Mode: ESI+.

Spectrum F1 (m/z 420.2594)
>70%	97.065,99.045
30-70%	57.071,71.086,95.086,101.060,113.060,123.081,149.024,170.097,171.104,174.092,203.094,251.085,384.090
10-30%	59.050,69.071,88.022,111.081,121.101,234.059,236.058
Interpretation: Best ion formula, uncertain: C20H38NO8+. Confidence 0.59. Retention time: 20.0 min.
Annotated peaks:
57.071: C4H9+
59.050: C3H7O+
69.071: C5H9+
71.086: C5H11+
95.086: C7H11+
97.065: C6H9O+
99.045: C5H7O2+
101.060: C5H9O2+
111.081: C7H11O+
113.060: C6H9O2+
121.101: C9H13+
123.081: C8H11O+
149.024: C8H5O3+

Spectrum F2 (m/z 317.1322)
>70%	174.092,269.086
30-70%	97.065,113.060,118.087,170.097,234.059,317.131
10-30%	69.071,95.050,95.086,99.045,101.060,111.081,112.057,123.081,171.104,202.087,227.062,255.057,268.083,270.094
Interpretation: C17H21N2O2S+; most likely C17H20N2O2S as [M+H]+. No structure assigned. This scan alone may not settle the call. Confidence 0.71. Retention time: 20.0 min.
Annotated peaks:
69.071: C5H9+
95.050: C6H7O+
95.086: C7H11+
97.065: C6H9O+
99.045: C5H7O2+
101.060: C5H9O2+
111.081: C7H11O+
113.060: C6H9O2+
118.087: C5H12NO2+
123.081: C8H11O+
202.087: C12H12NO2+
234.059: C12H12NO2S+ (loss of C5H9N)
317.131: C17H21N2O2S+ (precursor)

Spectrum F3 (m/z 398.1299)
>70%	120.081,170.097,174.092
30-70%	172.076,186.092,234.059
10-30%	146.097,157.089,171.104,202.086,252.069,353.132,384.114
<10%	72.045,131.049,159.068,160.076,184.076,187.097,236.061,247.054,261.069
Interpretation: Fragments with one fitting formula: 146.097 C10H12N+, 120.081 C8H10N+, 72.045 C3H6NO+. Possible markers: 120.081 (phenylalanine immonium). Retention time: 20.0 min.

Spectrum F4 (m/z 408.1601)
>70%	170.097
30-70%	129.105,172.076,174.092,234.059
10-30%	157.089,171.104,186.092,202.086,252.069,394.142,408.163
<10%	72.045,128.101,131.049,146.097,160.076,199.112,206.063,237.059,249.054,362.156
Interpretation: Best ion formula, uncertain: C19H26N3O5S+. Confidence 0.53. Retention time: 20.0 min.
Annotated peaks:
72.045: C3H6NO+
131.049: C9H7O+
146.097: C10H12N+
157.089: C11H11N+•
172.076: C11H10NO+
186.092: C12H12NO+
202.086: C12H12NO2+
234.059: C12H12NO2S+
237.059: C12H13O3S+
249.054: C8H13N2O5S+
362.156: C18H24N3O3S+ (loss of CH2O2)
408.163: C19H26N3O5S+ (precursor)

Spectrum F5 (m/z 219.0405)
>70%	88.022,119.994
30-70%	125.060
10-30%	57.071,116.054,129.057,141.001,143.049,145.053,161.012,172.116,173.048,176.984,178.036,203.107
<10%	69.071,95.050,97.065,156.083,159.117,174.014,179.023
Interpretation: Fragments with one fitting formula: 125.060 C7H9O2+, 97.065 C6H9O+, 95.050 C6H7O+. Retention time: 20.0 min.

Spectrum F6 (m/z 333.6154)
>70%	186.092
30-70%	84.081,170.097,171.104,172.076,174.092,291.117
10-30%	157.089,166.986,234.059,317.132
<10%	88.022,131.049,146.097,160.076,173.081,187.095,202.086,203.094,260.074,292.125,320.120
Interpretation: Fragments with one fitting formula: 84.081 C5H10N+. Possible markers: 84.081 (lysine or pipecolate immonium). Retention time: 20.0 min.

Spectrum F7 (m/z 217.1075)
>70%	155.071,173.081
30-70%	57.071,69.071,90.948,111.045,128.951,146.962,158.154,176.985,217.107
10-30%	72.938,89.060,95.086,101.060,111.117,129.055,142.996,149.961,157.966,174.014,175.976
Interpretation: Fragments with one fitting formula: 129.055 C6H9O3+, 111.117 C8H15+, 111.045 C6H7O2+, 101.060 C5H9O2+, 95.086 C7H11+, 89.060 C4H9O2+, 69.071 C5H9+, 57.071 C4H9+. Possible markers: 89.060 (polyethylene glycol unit). Retention time: 20.0 min.

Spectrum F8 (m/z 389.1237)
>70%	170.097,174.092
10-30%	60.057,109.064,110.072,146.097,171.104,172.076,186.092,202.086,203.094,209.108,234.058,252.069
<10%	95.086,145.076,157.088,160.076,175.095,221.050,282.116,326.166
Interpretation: Fragments with one fitting formula: 146.097 C10H12N+, 110.072 C5H8N3+, 95.086 C7H11+. Retention time: 20.0 min.

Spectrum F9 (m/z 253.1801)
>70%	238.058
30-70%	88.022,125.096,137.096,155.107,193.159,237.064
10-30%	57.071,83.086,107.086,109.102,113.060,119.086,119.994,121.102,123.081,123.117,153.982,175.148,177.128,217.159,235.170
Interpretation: C15H25O3+; most likely C15H24O3 as [M+H]+. No structure assigned. Confidence 0.87. Retention time: 20.0 min.
Annotated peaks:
57.071: C4H9+
83.086: C6H11+
107.086: C8H11+
109.102: C8H13+
113.060: C6H9O2+
119.086: C9H11+
121.102: C9H13+
123.081: C8H11O+
123.117: C9H15+
125.096: C8H13O+
137.096: C9H13O+
155.107: C9H15O2+ (loss of C6H10O)
175.148: C13H19+ (loss of C2H6O3)
177.128: C12H17O+ (loss of C3H8O2)
193.159: C13H21O+ (loss of C2H4O2)
217.159: C15H21O+ (loss of 2 H2O)
235.170: C15H23O2+ (loss of H2O)

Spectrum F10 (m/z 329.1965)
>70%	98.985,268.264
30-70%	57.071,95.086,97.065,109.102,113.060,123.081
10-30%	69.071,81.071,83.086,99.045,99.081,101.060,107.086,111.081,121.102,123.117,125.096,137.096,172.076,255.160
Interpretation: Best ion formula, uncertain: C17H29O6+. Confidence 0.52. Retention time: 20.0 min.
Annotated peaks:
57.071: C4H9+
69.071: C5H9+
81.071: C6H9+
83.086: C6H11+
95.086: C7H11+
97.065: C6H9O+
99.045: C5H7O2+
99.081: C6H11O+
101.060: C5H9O2+
107.086: C8H11+
109.102: C8H13+
111.081: C7H11O+
113.060: C6H9O2+
121.102: C9H13+
123.081: C8H11O+
123.117: C9H15+
125.096: C8H13O+
137.096: C9H13O+
255.160: C14H23O4+ (loss of C3H6O2)

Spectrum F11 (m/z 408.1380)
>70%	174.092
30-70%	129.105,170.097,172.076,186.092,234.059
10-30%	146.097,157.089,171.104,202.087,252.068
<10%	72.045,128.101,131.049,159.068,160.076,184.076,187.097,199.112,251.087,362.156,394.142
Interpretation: Tentatively Cc1noc(NS(=O)(=O)c2cccc3c(N(C)C)cccc23)c1-c1ccccc1 or a related isomer (C22H21N3O3S, [M+H]+). Confidence 0.50. Retention time: 20.0 min.
Annotated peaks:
72.045: C3H6NO+
131.049: C9H7O+
146.097: C10H12N+
157.089: C11H11N+•
160.076: C10H10NO+
172.076: C11H10NO+
186.092: C12H12NO+
202.087: C12H12NO2+
234.059: C12H12NO2S+

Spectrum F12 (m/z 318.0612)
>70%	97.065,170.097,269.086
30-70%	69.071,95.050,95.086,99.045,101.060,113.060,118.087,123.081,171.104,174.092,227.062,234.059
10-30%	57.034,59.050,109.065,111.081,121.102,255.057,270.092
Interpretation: Fragments with one fitting formula: 113.060 C6H9O2+, 111.081 C7H11O+, 109.065 C7H9O+, 101.060 C5H9O2+, 99.045 C5H7O2+, 97.065 C6H9O+, 95.086 C7H11+, 95.050 C6H7O+, 69.071 C5H9+, 59.050 C3H7O+, 57.034 C3H5O+. Retention time: 20.0 min.

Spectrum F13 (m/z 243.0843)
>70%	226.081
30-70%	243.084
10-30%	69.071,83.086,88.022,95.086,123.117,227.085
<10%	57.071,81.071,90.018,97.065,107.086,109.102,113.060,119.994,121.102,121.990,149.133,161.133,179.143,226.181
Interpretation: Tentative formulas, best first: C15H15OS+, score 0.56. If C15H15OS+: peaks explained: 107.086 C8H11+, 97.065 C6H9O+, 95.086 C7H11+. Retention time: 20.0 min.

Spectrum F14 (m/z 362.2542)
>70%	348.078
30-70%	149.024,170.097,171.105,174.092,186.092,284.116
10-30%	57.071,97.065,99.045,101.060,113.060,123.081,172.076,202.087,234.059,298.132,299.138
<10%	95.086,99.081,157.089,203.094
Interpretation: Best ion formula, uncertain: C18H36NO6+. This spectrum alone may not be enough to confirm it. Confidence 0.64. Retention time: 20.0 min.
Annotated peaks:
57.071: C4H9+
95.086: C7H11+
97.065: C6H9O+
99.045: C5H7O2+
99.081: C6H11O+
101.060: C5H9O2+
113.060: C6H9O2+
123.081: C8H11O+
149.024: C8H5O3+
172.076: C11H10NO+
186.092: C12H12NO+

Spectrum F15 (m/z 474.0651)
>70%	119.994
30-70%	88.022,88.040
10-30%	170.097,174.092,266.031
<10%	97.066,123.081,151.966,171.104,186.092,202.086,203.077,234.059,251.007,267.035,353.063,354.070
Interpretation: Fragments with one fitting formula: 88.040 C3H6NO2+. Retention time: 20.0 min.

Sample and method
Source given for the study: environmental samples
Method: amino acid targeted analysis
Material: fracking fluid
Study: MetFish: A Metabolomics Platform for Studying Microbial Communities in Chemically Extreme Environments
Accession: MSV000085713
